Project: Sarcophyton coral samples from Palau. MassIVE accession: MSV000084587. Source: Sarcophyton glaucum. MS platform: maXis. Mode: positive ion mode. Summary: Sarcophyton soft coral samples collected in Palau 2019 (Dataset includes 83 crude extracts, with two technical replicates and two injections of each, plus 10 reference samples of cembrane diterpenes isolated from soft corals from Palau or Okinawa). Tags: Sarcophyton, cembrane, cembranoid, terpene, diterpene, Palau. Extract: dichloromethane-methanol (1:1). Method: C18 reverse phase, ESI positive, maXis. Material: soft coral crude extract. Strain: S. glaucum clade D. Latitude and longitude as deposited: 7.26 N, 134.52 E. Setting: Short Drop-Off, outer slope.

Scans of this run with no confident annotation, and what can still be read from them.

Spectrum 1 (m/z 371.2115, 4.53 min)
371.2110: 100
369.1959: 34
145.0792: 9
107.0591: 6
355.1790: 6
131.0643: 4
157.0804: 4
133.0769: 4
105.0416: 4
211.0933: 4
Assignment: No confident formula. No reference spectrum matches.

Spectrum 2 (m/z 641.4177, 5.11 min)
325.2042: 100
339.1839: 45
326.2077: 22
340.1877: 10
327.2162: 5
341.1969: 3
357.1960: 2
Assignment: Tentative formulas, best first: C37H57N2O7+ 0.32. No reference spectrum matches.

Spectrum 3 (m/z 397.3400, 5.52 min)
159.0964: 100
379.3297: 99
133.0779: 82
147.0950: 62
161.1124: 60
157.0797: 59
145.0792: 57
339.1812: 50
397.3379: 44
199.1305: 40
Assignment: Mass differences fit H2O to 379.3297. No confident formula. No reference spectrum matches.

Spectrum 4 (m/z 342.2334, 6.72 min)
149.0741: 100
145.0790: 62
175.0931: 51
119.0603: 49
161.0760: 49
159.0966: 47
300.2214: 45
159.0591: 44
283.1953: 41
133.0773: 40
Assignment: Mass differences fit C2H2O to 300.2214. By mass alone: 119.0603 C7H7N2+. No confident formula. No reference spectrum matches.

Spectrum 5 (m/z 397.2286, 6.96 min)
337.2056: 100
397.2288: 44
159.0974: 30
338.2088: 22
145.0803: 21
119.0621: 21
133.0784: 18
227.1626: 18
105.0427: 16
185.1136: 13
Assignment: Mass differences fit C2H4O2 to 337.2056. No confident formula. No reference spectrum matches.

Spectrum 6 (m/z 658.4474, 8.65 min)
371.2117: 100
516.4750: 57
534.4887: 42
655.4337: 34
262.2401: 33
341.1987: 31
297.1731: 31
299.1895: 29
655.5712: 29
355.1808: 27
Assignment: No confident formula. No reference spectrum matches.

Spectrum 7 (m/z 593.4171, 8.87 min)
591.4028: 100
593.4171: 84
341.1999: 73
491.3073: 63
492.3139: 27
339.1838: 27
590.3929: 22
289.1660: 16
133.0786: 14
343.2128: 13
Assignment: No confident formula. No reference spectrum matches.

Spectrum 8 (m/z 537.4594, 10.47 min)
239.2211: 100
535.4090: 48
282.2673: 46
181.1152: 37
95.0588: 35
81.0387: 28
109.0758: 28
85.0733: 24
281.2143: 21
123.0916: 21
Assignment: By mass alone: 123.0916 C7H11N2+, 109.0758 C6H9N2+. No confident formula. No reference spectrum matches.
